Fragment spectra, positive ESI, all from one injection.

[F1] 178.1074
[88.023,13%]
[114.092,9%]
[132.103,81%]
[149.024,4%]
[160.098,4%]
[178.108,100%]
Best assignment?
Small ions: 160.098 C7H14NO3+, 132.103 C6H14NO2+, 114.092 C6H12NO+. No confident formula. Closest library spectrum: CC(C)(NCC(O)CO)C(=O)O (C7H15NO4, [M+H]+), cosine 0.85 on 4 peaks; too weak to name it. RT 9.7 min.

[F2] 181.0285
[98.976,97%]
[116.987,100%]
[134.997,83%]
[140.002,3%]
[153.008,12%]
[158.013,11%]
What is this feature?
Probably not a sample metabolite as such: calcium adduct ion, CaC6H9N2O2+. RT 9.7 min.

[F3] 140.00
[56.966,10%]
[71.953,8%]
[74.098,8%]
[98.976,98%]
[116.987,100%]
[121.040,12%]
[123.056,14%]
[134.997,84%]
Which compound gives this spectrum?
Reads as inorganic or metal-containing ion. RT 9.7 min.

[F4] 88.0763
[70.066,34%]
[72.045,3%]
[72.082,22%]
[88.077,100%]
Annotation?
Small ions: 72.082 C4H10N+, 72.045 C3H6NO+, 70.066 C4H8N+. No confident formula. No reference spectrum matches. RT 9.8 min.

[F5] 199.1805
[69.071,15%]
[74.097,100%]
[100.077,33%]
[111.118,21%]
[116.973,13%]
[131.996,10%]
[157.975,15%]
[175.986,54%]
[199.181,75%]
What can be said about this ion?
Small ions: 111.118 C8H15+, 100.077 C5H10NO+, 74.097 C4H12N+, 69.071 C5H9+. No confident formula. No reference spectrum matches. RT 9.8 min.

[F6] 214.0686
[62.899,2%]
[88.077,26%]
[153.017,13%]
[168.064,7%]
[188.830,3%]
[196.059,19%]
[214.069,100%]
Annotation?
Small ions: 88.077 C4H10NO+. No confident formula. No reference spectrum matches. RT 9.8 min.

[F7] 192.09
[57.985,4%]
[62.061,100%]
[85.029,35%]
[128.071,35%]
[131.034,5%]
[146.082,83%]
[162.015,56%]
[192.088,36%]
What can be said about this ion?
No confident formula. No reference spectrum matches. RT 9.9 min.

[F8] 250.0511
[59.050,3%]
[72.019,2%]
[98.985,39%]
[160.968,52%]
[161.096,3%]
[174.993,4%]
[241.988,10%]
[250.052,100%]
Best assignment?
Reads as inorganic or metal-containing ion. RT 9.9 min.

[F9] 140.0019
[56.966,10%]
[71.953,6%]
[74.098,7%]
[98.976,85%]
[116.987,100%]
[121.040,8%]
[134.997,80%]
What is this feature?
Reads as inorganic or metal-containing ion. RT 9.9 min.

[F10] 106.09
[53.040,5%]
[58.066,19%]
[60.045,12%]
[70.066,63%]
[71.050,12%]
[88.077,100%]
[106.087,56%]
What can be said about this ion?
No confident formula. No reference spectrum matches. RT 9.9 min.

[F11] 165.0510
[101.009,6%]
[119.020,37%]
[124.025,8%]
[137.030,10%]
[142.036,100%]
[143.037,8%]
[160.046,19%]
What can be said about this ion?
Probably not a sample metabolite as such: magnesium adduct ion, MgC6H9N2O2+. RT 9.9 min.

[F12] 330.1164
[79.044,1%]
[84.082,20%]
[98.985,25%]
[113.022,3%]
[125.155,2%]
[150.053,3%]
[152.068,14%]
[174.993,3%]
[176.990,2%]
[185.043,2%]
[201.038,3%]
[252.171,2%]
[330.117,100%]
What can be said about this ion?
Small ions: 84.082 C5H10N+. No confident formula. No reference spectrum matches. RT 10.0 min.

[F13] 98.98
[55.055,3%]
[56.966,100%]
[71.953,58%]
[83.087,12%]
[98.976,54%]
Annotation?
Reads as inorganic or metal-containing ion. RT 10.0 min.

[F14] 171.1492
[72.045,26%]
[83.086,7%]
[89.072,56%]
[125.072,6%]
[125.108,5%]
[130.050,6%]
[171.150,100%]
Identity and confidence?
Small ions: 125.108 C7H13N2+, 89.072 C3H9N2O+, 83.086 C6H11+, 72.045 C3H6NO+. No confident formula. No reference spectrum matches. RT 10.0 min.

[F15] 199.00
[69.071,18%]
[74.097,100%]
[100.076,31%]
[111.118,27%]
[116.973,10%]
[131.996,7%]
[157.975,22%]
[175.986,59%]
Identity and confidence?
Reads as metal adduct ion. RT 10.0 min.

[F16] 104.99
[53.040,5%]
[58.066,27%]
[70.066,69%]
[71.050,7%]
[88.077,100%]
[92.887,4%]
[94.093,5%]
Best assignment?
No confident formula. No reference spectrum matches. RT 10.0 min.

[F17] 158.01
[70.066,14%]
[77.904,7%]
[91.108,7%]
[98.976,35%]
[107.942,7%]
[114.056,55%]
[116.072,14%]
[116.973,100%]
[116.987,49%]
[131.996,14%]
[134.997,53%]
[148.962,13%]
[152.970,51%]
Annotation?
Reads as inorganic or metal-containing ion. RT 10.0 min.

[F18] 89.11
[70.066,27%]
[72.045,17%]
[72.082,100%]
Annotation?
Small ions: 72.082 C4H10N+. No confident formula. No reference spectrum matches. RT 10.0 min.

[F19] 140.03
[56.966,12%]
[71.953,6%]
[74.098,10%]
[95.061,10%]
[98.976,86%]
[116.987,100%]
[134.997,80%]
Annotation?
No confident formula. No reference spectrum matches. RT 10.1 min.

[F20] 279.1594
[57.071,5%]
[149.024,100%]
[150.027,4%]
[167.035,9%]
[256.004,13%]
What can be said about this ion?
No confident formula. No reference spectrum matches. RT 10.1 min.

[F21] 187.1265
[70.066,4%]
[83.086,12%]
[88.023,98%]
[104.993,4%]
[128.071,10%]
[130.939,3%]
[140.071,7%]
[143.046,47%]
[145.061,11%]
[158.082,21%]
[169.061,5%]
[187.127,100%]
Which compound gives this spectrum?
Small ions: 83.086 C6H11+. No confident formula. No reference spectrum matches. RT 10.2 min.

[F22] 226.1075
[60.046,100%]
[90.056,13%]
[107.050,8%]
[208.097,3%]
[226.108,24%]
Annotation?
Small ions: 107.050 C7H7O+, 90.056 C3H8NO2+. No confident formula. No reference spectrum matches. RT 10.2 min.

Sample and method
Organism: Mesorhizobium_sp
Acquired on: Q Exactive
Preparation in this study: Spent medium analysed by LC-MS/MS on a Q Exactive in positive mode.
Run details: method: Q Exactive, positive mode, LC-MS/MS; treatment: bacterial isolate incubation in plant exudates; material: spent medium; strain: URHA0056
Project: Avena isolates exudates uptake
